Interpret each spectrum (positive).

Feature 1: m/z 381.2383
>25%: m/z 105.0703 [C8H9+], 381.2412 [C20H33N2O5+ (precursor)]
5-25%: m/z 95.0862 [C7H11+], 109.1015 [C8H13+], 118.0502 [C4H8NO3+], 119.0858 [C9H11+], 201.1637 [C15H21+], 211.1481, 229.1587 [C16H21O+], 246.1853 [C16H24NO+], 363.1203
<5%: m/z 131.0858 [C10H11+], 145.1013, 169.1013 [C13H13+], 317.1119, 335.1252, 345.1077, 363.1642
Result: Ion formula probably C20H33N2O5+. This ion alone may not settle the call. Confidence 0.83. RT 0.7 min.

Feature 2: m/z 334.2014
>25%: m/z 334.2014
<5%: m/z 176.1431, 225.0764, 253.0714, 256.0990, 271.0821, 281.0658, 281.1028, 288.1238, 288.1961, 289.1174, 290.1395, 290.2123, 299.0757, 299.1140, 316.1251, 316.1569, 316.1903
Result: Ion formula probably C19H28NO4+. RT 0.7 min.

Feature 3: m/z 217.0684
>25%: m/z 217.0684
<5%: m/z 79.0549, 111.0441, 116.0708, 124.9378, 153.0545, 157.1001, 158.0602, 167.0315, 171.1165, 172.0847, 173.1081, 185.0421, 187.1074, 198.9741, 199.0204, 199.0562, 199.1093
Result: Losses from the precursor: CH4O to 185.0421. Small ions: 79.0549 C6H7+. RT 0.7 min.

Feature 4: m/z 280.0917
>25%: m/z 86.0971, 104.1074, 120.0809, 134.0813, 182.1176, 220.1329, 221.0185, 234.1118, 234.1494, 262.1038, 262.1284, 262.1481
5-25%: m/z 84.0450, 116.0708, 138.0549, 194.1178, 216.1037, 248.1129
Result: Composition C8H20NNaO6P+; not identified further. This scan alone may not settle the call. RT 0.6 min.

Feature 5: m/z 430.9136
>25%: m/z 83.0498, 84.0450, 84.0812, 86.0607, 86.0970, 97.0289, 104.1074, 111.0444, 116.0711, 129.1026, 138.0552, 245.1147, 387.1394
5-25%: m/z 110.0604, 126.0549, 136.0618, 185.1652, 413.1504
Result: Likely inorganic or metal-containing ion. This scan alone may not settle the call. Confidence 0.78. RT 0.6 min.

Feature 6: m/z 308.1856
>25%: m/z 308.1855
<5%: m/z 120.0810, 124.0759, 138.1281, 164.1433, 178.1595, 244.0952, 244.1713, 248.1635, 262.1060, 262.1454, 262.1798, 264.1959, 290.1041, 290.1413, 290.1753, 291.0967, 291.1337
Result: Ion formula probably C17H26NO4+. RT 0.7 min.

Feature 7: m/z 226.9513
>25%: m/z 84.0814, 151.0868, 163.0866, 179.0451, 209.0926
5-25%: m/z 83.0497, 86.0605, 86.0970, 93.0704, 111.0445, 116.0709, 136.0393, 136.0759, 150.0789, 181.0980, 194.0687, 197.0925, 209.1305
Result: Likely inorganic or metal-containing ion. This scan alone may not settle the call. Confidence 0.78. RT 0.6 min.

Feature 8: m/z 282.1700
>25%: m/z 282.1706 [C15H24NO4+ (precursor)]
5-25%: m/z 236.1281 [C13H18NO3+ loss of C2H6O]
<5%: m/z 80.0501 [C5H6N+], 97.0290 [C5H5O2+], 134.0812 [C5H12NO3+], 144.0657 [C6H10NO3+], 149.0963 [C10H13O+], 151.0755 [C9H11O2+], 178.0860 [C10H12NO2+], 194.1179 [C11H16NO2+ loss of C4H8O2], 220.0964, 222.1486 [C13H20NO2+ loss of C2H4O2], 224.0913, 236.0917, 236.1637, 264.0870, 264.1239, 264.1603 [C15H22NO3+ loss of H2O]
Result: Ion C15H24NO4+, likely [M+H]+ of C15H23NO4; structure open. Confidence 0.81. RT 0.7 min.

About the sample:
Source given for the study: environmental samples
MS platform: Q Exactive
Preparation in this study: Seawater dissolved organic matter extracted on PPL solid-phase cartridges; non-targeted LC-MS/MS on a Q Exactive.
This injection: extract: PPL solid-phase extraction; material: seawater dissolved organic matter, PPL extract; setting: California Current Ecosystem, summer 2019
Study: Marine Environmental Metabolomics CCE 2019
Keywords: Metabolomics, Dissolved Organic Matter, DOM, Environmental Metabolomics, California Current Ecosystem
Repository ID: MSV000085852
